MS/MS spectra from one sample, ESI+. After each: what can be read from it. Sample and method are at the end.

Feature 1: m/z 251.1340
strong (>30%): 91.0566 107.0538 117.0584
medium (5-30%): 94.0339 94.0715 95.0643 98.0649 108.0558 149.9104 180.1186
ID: Formula: undetermined. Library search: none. tR 2.4 min.

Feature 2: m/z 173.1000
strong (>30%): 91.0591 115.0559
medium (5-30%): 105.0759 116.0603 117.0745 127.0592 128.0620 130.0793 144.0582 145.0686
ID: Mass differences fit C2H4 to 145.0686. Formula: undetermined. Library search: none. tR 2.4 min.

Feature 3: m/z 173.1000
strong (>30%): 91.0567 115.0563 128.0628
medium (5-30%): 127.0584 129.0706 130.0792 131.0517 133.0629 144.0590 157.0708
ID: Mass differences fit C3H6 to 131.0517, C2H6O to 127.0584. Formula: undetermined. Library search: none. tR 2.4 min.

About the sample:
Organism: Bacillus velezensis
Mass spectrometer: Xevo G2 Q-Tof
Preparation in this study: Extracts from agar cultures analysed by LC-MS on a Xevo G2 Q-Tof, centroid data; three injections per sample.
Medium: LB
Treatment: monoculture (no co-culture partner)
Dataset: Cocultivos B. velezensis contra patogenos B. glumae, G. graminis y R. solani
